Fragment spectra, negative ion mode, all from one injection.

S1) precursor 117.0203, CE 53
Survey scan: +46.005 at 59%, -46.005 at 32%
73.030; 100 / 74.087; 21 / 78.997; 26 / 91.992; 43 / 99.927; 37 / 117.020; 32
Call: Neutral losses: CO2 to 73.030. By mass alone: 73.030 C3H5O2-. tR 1126 s.

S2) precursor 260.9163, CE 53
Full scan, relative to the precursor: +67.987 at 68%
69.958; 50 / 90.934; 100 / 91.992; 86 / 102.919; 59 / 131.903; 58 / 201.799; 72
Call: Reads as inorganic or metal-containing ion. tR 1447 s.

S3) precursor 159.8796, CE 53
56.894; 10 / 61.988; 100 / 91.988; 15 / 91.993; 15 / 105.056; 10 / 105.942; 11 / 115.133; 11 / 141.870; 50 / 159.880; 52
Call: Neutral losses: H2O to 141.870. tR 1276 s.

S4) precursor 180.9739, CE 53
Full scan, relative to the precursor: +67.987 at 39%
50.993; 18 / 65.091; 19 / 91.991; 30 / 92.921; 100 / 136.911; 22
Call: Reads as inorganic or metal-containing ion. This scan alone may not settle the call. tR 1525 s.

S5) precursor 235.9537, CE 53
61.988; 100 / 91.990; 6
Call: Formula candidates: C5H3ClN3O4S- (score 0.11, explains 71%). tR 1393 s.

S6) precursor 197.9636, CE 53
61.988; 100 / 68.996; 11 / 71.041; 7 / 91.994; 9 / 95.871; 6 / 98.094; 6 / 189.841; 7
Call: Formula candidates: C4H5ClNO4S- (score 0.12, explains 49%). tR 1422 s.

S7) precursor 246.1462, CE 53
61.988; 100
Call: Composition C10H20N3O4-; not identified further. This scan alone may not settle the call. The spectrum may be mixed. tR 1110 s.

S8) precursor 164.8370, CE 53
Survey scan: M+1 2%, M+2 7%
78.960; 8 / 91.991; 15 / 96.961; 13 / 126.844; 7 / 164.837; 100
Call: Reads as inorganic or metal-containing ion. tR 1576 s.

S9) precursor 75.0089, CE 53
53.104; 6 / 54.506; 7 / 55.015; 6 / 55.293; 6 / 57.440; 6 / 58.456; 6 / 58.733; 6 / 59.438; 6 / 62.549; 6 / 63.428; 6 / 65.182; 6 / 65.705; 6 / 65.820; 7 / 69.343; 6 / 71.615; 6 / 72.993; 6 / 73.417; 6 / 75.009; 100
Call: Ion formula probably C2H3O3-. tR 1496 s.

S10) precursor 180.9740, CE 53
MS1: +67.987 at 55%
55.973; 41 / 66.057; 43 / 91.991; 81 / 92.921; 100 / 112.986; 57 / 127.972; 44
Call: Reads as inorganic or metal-containing ion. tR 1148 s.

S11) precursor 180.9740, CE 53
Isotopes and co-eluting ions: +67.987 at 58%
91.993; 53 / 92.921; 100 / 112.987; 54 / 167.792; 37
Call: Reads as inorganic or metal-containing ion. tR 1332 s.

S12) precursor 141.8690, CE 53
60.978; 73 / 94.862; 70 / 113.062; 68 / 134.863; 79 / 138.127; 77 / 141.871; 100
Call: Reads as inorganic or metal-containing ion. tR 1206 s.

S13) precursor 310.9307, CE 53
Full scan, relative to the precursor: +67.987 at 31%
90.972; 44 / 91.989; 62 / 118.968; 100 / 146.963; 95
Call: Reads as inorganic or metal-containing ion. tR 1251 s.

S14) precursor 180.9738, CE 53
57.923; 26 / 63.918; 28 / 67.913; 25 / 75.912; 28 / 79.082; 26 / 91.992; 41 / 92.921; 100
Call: Reads as inorganic or metal-containing ion. The spectrum may be mixed. tR 1551 s.

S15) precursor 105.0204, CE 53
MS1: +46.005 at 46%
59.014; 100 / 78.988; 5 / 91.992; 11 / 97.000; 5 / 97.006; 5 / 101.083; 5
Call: By mass alone: 59.014 C2H3O2-. tR 1254 s.

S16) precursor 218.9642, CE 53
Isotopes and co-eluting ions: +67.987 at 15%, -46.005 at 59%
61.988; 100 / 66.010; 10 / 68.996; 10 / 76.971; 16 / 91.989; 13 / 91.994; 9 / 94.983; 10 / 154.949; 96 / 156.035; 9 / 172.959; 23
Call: Neutral losses: CH2O2 to 172.959, CH2O2 + H2O to 154.949. tR 1593 s.

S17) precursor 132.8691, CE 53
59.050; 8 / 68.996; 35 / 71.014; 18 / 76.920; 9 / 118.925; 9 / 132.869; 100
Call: Unknown. tR 1187 s.

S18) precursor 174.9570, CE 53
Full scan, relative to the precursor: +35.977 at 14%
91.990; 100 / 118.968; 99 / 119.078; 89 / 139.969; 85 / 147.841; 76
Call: Reads as inorganic or metal-containing ion. This scan alone may not settle the call. tR 1493 s.

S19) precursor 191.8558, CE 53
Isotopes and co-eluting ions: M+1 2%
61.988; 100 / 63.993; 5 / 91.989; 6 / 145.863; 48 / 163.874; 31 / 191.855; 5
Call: Reads as inorganic or metal-containing ion. tR 1598 s.

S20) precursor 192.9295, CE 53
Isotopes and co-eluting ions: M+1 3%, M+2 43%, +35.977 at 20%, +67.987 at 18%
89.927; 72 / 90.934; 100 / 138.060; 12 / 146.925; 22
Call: Reads as inorganic or metal-containing ion. tR 1431 s.

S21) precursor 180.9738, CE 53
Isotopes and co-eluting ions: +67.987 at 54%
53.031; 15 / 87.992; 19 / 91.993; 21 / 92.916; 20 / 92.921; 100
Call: Reads as inorganic or metal-containing ion. This scan alone may not settle the call. tR 1602 s.

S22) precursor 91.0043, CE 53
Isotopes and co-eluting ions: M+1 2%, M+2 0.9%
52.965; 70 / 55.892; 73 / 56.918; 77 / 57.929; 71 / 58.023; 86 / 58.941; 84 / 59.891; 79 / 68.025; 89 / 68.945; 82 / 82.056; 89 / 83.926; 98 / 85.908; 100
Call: Reads as inorganic or metal-containing ion. tR 1588 s.

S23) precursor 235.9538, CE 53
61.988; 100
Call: Formula candidates: C5H3ClN3O4S- (score 0.09, explains 59%). tR 1113 s.

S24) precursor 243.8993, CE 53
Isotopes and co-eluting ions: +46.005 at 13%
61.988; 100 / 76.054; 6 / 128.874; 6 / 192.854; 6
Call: Reads as inorganic or metal-containing ion. This scan alone may not settle the call. tR 1396 s.

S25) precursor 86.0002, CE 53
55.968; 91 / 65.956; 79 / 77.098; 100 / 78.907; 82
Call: Reads as inorganic or metal-containing ion. tR 1589 s.

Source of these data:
Mass spectrometer: Thermo Q Exactive Orbitrap
Study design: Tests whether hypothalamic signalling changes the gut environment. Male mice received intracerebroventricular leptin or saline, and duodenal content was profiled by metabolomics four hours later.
Run type: pooled QC
Sample: chromatography: HILIC; Merck SeQuant ZIC-HILIC (150 x 2.1 mm, 5 µm); material: Duodenum
Dataset: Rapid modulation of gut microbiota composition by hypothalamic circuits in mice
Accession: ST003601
